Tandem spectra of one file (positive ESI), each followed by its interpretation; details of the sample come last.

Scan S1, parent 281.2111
TALL (> 30 %): 281.2111 [C17H29O3+ (precursor)]
MEDIUM (5–30 %): 69.0700 [C5H9+] 81.0699 [C6H9+] 83.0855 [C6H11+ (C11H18O3 lost)] 95.0855 [C7H11+ (C10H18O3 lost)] 97.1012 [C7H13+ (C10H16O3 lost)] 109.1012 [C8H13+ (C9H16O3 lost)] 245.2264 263.2369
SHORT (≤ 5 %): 55.0545 [C4H7+] 57.0702 [C4H9+] 67.0544 [C5H7+] 93.0699 [C7H9+ (C10H20O3 lost)] 107.0855 [C8H11+ (C9H18O3 lost)] 111.1169 [C8H15+ (C9H14O3 lost)] 114.0914 121.1012 [C9H13+ (C8H16O3 lost)] 123.1168 [C9H15+ (C8H14O3 lost)] 133.1012 [C10H13+ (C7H16O3 lost)] 135.1168 [C10H15+ (C7H14O3 lost)] 137.1325 [C10H17+ (C7H12O3 lost)] 147.1168 [C11H15+ (C6H14O3 lost)] 149.1325 [C11H17+ (C6H12O3 lost)] 161.1324 [C12H17+ (C5H12O3 lost)] 163.1481 [C12H19+ (C5H10O3 lost)] 175.1482 [C13H19+ (C4H10O3 lost)] 246.2297 264.2404
-> Likely formula C17H28O3 ([M+H]+, ion C17H29O3+). Confidence 0.84. Retention time: 7.4 min.

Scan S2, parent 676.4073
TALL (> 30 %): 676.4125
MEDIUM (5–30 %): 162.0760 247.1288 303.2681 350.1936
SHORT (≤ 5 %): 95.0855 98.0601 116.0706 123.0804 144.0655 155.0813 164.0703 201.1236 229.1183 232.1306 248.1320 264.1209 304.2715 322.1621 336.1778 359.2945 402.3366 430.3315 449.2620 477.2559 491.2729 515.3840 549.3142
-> By mass alone: 155.0813 C7H11N2O2+, 144.0655 C6H10NO3+, 123.0804 C8H11O+, 116.0706 C5H10NO2+, 98.0601 C5H8NO+, 95.0855 C7H11+. Retention time: 7.4 min.

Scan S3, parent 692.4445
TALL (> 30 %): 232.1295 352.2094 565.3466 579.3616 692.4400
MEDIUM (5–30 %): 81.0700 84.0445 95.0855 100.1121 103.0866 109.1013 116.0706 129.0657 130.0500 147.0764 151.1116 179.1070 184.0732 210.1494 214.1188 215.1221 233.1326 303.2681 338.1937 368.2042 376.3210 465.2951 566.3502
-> Candidate ion formulas, none certain: C35H63N3NaO9+, score 0.73. The first would be C35H63N3O9 as [M+Na]+. Under C35H63N3NaO9+: fragment formulas: 376.3210 C24H42NO2+, 303.2681 C21H35O+, 233.1326 C18H17+, 232.1295 C9H18N3O4+, 214.1188 C9H16N3O3+, 210.1494 C12H20NO2+, 184.0732 C10H11NNaO+, 179.1070 C11H15O2+, 151.1116 C10H15O+, 147.0764 C5H11N2O3+, 130.0500 C5H8NO3+, 129.0657 C5H9N2O2+, 116.0706 C5H10NO2+, 109.1013 C8H13+, 103.0866 C4H11N2O+, 100.1121 C6H14N+, 95.0855 C7H11+, 84.0445 C4H6NO+, 81.0700 C6H9+. Retention time: 7.4 min.

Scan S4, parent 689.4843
TALL (> 30 %): 103.0866 [C4H11N2O+] 130.0499 [C5H8NO3+] 147.0764 [C5H11N2O3+] 214.1187 [C9H16N3O3+] 232.1291 [C9H18N3O4+]
MEDIUM (5–30 %): 81.0699 [C6H9+] 84.0444 [C4H6NO+] 86.0600 [C4H8NO+] 95.0855 [C7H11+] 100.1121 [C6H14N+] 109.1012 [C8H13+] 123.1168 [C9H15+] 129.0658 [C5H9N2O2+] 133.1012 [C10H13+] 151.1117 [C10H15O+] 157.0972 [C7H13N2O2+] 179.1066 [C11H15O2+] 196.1332 [C11H18NO2+] 210.1490 [C12H20NO2+] 215.1026 [C9H15N2O4+] 265.1950 [C20H25+] 387.3253 [C26H43O2+] 430.3679 [C28H48NO2+] 458.3625 [C29H48NO3+] 476.3734 [C29H50NO4+] 559.4098 [C33H55N2O5+ (C5H10N2O2 lost)] 672.4598 [C38H62N3O7+ (NH3 lost)] 689.4774 [C38H65N4O7+ (precursor)]
-> Likely formula C38H64N4O7 ([M+H]+, ion C38H65N4O7+). Confidence 0.82. Retention time: 7.5 min.

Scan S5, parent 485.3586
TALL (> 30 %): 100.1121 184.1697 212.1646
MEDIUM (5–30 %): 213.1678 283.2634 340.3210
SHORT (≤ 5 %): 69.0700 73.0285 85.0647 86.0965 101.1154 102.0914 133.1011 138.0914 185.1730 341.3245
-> Candidate ion formulas, none certain: C26H49N2O6+, score 0.59. Under C26H49N2O6+: main product ions: 340.3210 C21H42NO2+, 283.2634 C18H35O2+, 212.1646 C12H22NO2+, 184.1697 C11H22NO+, 100.1121 C6H14N+, 73.0285 C3H5O2+. Retention time: 7.5 min.

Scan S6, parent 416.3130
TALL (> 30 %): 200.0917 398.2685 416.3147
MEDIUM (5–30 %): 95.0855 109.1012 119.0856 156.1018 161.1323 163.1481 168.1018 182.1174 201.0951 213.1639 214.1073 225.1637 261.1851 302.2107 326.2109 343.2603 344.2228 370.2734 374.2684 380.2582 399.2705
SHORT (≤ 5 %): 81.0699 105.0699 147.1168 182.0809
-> By mass alone: 163.1481 C12H19+, 161.1323 C12H17+, 156.1018 C8H14NO2+, 147.1168 C11H15+, 119.0856 C9H11+, 109.1012 C8H13+, 105.0699 C8H9+, 95.0855 C7H11+. Retention time: 7.5 min.

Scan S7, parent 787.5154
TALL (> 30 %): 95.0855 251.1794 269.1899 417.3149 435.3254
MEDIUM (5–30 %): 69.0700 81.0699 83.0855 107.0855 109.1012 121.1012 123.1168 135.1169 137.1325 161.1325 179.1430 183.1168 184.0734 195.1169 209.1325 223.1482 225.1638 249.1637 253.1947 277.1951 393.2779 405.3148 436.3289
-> By mass alone: 161.1325 C12H17+, 137.1325 C10H17+, 135.1169 C10H15+, 123.1168 C9H15+, 121.1012 C9H13+, 109.1012 C8H13+, 107.0855 C8H11+, 95.0855 C7H11+, 83.0855 C6H11+, 81.0699 C6H9+, 69.0700 C5H9+. Retention time: 7.5 min.

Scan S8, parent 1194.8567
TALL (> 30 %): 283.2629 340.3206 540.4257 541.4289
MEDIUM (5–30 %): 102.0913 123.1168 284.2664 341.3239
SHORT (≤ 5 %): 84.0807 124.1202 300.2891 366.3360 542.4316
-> By mass alone: 123.1168 C9H15+, 102.0913 C5H12NO+. Retention time: 7.5 min.

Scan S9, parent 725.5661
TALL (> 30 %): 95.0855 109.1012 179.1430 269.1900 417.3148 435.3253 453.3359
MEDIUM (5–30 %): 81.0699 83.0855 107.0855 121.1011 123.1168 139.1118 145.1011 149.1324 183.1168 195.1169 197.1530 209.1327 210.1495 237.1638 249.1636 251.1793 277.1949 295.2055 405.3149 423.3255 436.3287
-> By mass alone: 149.1324 C11H17+, 145.1011 C11H13+, 139.1118 C9H15O+, 123.1168 C9H15+, 121.1011 C9H13+, 109.1012 C8H13+, 107.0855 C8H11+, 95.0855 C7H11+, 83.0855 C6H11+, 81.0699 C6H9+. Retention time: 7.7 min.

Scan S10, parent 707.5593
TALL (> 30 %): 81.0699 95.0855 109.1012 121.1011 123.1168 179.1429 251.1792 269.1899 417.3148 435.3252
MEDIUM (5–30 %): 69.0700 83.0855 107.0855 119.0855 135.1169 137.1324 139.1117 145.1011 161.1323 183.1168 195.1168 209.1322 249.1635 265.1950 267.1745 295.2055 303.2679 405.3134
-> Candidate ion formulas, none certain: C46H75O5+, score 0.62. The first would be C46H74O5 as [M+H]+. Under C46H75O5+: main product ions: 435.3252 C30H43O2+, 417.3148 C30H41O+, 303.2679 C21H35O+, 295.2055 C21H27O+, 269.1899 C19H25O+, 267.1745 C19H23O+, 265.1950 C20H25+, 251.1792 C19H23+, 249.1635 C19H21+, 209.1322 C16H17+, 195.1168 C15H15+, 183.1168 C14H15+, 179.1429 C12H19O+, 161.1323 C12H17+, 145.1011 C11H13+, 139.1117 C9H15O+, 137.1324 C10H17+, 135.1169 C10H15+, 123.1168 C9H15+, 121.1011 C9H13+, 119.0855 C9H11+, 109.1012 C8H13+, 107.0855 C8H11+, 95.0855 C7H11+, 83.0855 C6H11+, 81.0699 C6H9+, 69.0700 C5H9+. Retention time: 7.7 min.

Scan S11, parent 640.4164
TALL (> 30 %): 86.0964 [C5H12N+] 100.1120 [C6H14N+] 186.1488 [C10H20NO2+] 196.1332 [C11H18NO2+] 200.1645 [C11H22NO2+] 210.1488 [C12H20NO2+] 214.1437 [C11H20NO3+] 228.1593 [C12H22NO3+]
MEDIUM (5–30 %): 168.1019 [C9H14NO2+] 172.1331 [C9H18NO2+] 182.1176 [C10H16NO2+] 186.1129 [C9H16NO3+] 200.1281 [C10H18NO3+] 314.1960 [C16H28NO5+] 328.2115 [C17H30NO5+] 527.3325 [C27H47N2O8+ (C6H11NO lost)]
SHORT (≤ 5 %): 158.1174 168.1383 197.1369 211.1525 215.1469 229.1630 286.1647 [C14H24NO5+] 300.1804 [C15H26NO5+] 427.2800 [C22H39N2O6+] 441.2952 513.3161 640.4157 [C33H58N3O9+ (precursor)]
-> [M+H]+ of C33H57N3O9, probably Enniatin B, CC(C)C1OC(=O)C(C(C)C)N(C)C(=O)C(C(C)C)OC(=O)C(C(C)C)N(C)C(=O)C(C(C)C)OC(=O)C(C(C)C)N(C)C1=O. Likely class: Peptidomimetics. Confidence 0.80. Retention time: 7.7 min.
Chance of each structure for C33H57N3O9 [M+H]+: Enniatin B, CC(C)C1OC(=O)C(C(C)C)N(C)C(=O)C(C(C)C)OC(=O)C(C(C)C)N(C)C(=O)C(C(C)C)OC(=O)C(C(C)C)N(C)C1=O 0.80; other 0.20

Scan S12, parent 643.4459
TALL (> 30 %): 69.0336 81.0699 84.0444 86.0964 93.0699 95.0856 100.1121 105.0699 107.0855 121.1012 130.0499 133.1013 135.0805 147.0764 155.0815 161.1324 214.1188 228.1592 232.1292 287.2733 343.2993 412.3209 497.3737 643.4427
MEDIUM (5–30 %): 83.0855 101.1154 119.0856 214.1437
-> By mass alone: 161.1324 C12H17+, 155.0815 C7H11N2O2+, 147.0764 C5H11N2O3+, 135.0805 C9H11O+, 133.1013 C10H13+, 130.0499 C5H8NO3+, 121.1012 C9H13+, 119.0856 C9H11+, 107.0855 C8H11+, 105.0699 C8H9+, 100.1121 C6H14N+, 95.0856 C7H11+, 93.0699 C7H9+, 86.0964 C5H12N+, 84.0444 C4H6NO+, 83.0855 C6H11+, 81.0699 C6H9+, 69.0336 C4H5O+. Retention time: 7.7 min.

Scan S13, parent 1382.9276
TALL (> 30 %): 196.1333 [C11H18NO2+] 210.1488 [C12H20NO2+] 228.1594 [C12H22NO3+] 668.4475 680.4463
MEDIUM (5–30 %): 98.0964 [C6H12N+] 100.1121 [C6H14N+] 184.0734 186.1489 [C10H20NO2+] 200.1646 [C11H22NO2+] 214.1437 [C11H20NO3+] 328.2116 [C17H30NO5+] 353.2432 541.3484 555.3633 669.4505
SHORT (≤ 5 %): 182.1539 198.1490 [C11H20NO2+] 211.1522 226.1437 314.1958 325.2484 441.2956 453.2964 455.3116 681.4495 685.4738 686.4573
-> Tentative composition C68H136NO26+. Another ion of the same compound would help confirm this. Confidence 0.57. Retention time: 7.7 min.

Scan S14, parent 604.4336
TALL (> 30 %): 90.0550 [C3H8NO2+] 175.1078 [C7H15N2O3+] 303.2681 [C21H35O+]
MEDIUM (5–30 %): 81.0699 [C6H9+] 95.0855 [C7H11+] 112.0757 [C6H10NO+] 123.0804 [C8H11O+] 157.0971 [C7H13N2O2+] 183.0765 [C8H11N2O3+] 212.1282 [C11H18NO3+] 304.2715 325.1754 [C16H25N2O5+] 331.2998 [C23H39O+] 359.2941 [C24H39O2+] 396.2125 [C19H30N3O6+] 402.3362 [C26H44NO2+] 430.3313 [C27H44NO3+ (C7H14N2O3 lost)] 515.3841 [C31H51N2O4+ (C3H7NO2 lost)] 604.4321 [C34H58N3O6+ (precursor)]
SHORT (≤ 5 %): 83.0855 [C6H11+] 97.1012 107.0856 109.1013 [C8H13+] 129.1022 [C6H13N2O+] 235.2057 [C16H27O+] 384.3261 [C26H42NO+] 403.3401 586.4201
-> Likely formula C34H57N3O6 ([M+H]+, ion C34H58N3O6+). Confidence 0.82. Retention time: 7.7 min.

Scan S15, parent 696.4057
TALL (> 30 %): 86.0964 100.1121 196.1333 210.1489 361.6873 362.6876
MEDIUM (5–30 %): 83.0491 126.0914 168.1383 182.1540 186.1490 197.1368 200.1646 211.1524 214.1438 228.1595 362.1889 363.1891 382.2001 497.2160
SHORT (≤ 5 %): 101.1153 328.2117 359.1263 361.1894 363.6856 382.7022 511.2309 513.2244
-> By mass alone: 168.1383 C10H18NO+, 126.0914 C7H12NO+, 100.1121 C6H14N+, 86.0964 C5H12N+, 83.0491 C5H7O+. Candidate ion formulas, none certain: C35H58N3O11+, score 0.09. Retention time: 7.7 min.

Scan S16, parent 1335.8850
TALL (> 30 %): 100.1120 [C6H14N+] 196.1331 [C11H18NO2+] 210.1487 [C12H20NO2+] 228.1592 [C12H22NO3+] 668.4471
MEDIUM (5–30 %): 186.1488 [C10H20NO2+] 200.1644 [C11H22NO2+] 214.1435 [C11H20NO3+] 314.1958 [C16H28NO5+] 328.2113 [C17H30NO5+] 441.2953 [C23H41N2O6+] 541.3481
SHORT (≤ 5 %): 166.0858 211.1520 229.1626 428.2638 455.3108 555.3633 669.4503
-> Tentatively CCC(C)C1C(=O)OC(C(C)C)C(=O)N(C)C(CC(C)C)C(=O)OC(C(C)C)C(=O)N(C)C(C(C)C)C(=O)OC(C(C)C)C(=O)N1C or a related isomer (C35H61N3O9, [2M+H]+). Likely class: Peptidomimetics. Another ion of the same compound would help confirm this. Confidence 0.52. Retention time: 7.8 min.

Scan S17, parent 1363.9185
TALL (> 30 %): 100.1119 [C6H14N+] 210.1485 [C12H20NO2+] 228.1590 [C12H22NO3+]
MEDIUM (5–30 %): 200.1643 [C11H22NO2+] 211.1518 328.2111 [C17H30NO5+] 455.3107 [C24H43N2O6+] 555.3624 682.4611
SHORT (≤ 5 %): 229.1624 428.2633 683.4644
-> Tentatively Enniatin A, CCC(C)C1C(=O)OC(C(C)C)C(=O)N(C)C(C(C)CC)C(=O)OC(C(C)C)C(=O)N(C)C(C(C)CC)C(=O)OC(C(C)C)C(=O)N1C or a related isomer (C36H63N3O9, [2M+H]+). Likely class: Peptidomimetics. Another ion of the same compound would help confirm this. Confidence 0.51. Retention time: 7.9 min.

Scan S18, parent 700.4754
TALL (> 30 %): 100.1121 [C6H14N+] 210.1488 [C12H20NO2+] 228.1594 [C12H22NO3+]
MEDIUM (5–30 %): 200.1645 [C11H22NO2+] 211.1522 229.1628 328.2115 [C17H30NO5+] 555.3630 [C29H51N2O8+ (C7H15NO2 lost)] 682.4615 [C36H64N3O9+ (H2O lost)]
SHORT (≤ 5 %): 329.2149 428.2649 455.3110 [C24H43N2O6+] 556.3670 683.4650
-> Likely formula C36H65N3O10 ([M+H]+, ion C36H66N3O10+). Likely class: Peptidomimetics. Confidence 0.89. Retention time: 8.0 min.

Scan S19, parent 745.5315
TALL (> 30 %): 100.1121 [C6H14N+] 200.1646 [C11H22NO2+] 228.1594 [C12H22NO3+]
MEDIUM (5–30 %): 210.1489 [C12H20NO2+] 229.1628 328.2116 [C17H30NO5+] 455.3112 [C24H43N2O6+]
SHORT (≤ 5 %): 101.1154 201.1680 211.1522 308.2944 329.2146 456.3148
-> Likely formula C38H69N3O10 ([M+NH4]+, ion C38H73N4O10+). Confidence 0.71. Retention time: 8.3 min.

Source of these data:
Organism: Alternaria
Mass spectrometer: Q Exactive
Study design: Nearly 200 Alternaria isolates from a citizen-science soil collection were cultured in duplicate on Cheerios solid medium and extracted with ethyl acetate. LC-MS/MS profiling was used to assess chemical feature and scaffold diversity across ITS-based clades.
Material: fungal culture extract
Time: 3 weeks
Extract: ethyl acetate
Method: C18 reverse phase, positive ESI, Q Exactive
Project: Chemical and Genetic Fungal Diversity
